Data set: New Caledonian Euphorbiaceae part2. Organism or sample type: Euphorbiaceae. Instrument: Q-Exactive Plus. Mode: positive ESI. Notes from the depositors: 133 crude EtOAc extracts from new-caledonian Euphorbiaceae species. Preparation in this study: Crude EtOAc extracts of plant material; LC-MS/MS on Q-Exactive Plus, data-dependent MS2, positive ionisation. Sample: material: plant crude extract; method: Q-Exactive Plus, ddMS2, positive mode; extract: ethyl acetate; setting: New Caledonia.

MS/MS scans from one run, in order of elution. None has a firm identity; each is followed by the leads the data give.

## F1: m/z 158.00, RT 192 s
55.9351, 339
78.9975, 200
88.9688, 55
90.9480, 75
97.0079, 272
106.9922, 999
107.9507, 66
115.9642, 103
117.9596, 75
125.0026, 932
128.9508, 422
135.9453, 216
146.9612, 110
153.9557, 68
Reads as inorganic or metal-containing ion.

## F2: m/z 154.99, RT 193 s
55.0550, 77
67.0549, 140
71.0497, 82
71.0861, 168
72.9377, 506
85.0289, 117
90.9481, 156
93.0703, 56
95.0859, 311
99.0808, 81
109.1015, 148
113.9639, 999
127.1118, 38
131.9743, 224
Reads as iron adduct ion (FeC4H7N2O+).

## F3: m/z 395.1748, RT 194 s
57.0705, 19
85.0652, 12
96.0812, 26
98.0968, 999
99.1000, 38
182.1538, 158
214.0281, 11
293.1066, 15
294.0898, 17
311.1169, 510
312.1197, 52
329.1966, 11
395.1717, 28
Small ions: 98.0968 C6H12N+.

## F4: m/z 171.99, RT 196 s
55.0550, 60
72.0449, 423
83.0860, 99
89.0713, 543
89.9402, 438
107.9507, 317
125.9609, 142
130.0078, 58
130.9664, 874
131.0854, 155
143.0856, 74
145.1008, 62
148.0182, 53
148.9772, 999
Reads as inorganic or metal-containing ion.

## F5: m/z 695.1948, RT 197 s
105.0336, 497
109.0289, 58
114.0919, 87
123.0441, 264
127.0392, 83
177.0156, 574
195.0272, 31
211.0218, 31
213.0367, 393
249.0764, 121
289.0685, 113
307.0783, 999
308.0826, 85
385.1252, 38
Small ions: 127.0392 C6H7O3+, 123.0441 C7H7O2+, 114.0919 C6H12NO+.

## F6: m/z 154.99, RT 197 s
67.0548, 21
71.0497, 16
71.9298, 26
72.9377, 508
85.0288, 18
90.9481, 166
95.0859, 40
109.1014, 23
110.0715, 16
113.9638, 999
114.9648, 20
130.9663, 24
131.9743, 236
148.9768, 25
Reads as inorganic or metal-containing ion.

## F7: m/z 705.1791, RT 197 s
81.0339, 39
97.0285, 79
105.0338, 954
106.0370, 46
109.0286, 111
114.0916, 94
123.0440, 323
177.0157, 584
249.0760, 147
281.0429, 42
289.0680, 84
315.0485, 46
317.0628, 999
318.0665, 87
Small ions: 123.0440 C7H7O2+, 114.0916 C6H12NO+, 109.0286 C6H5O2+.

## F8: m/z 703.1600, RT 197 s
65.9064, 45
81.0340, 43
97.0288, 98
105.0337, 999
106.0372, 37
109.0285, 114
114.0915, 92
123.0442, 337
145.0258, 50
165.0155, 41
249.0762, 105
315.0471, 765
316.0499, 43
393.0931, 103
Small ions: 123.0442 C7H7O2+, 109.0285 C6H5O2+, 97.0288 C5H5O2+.
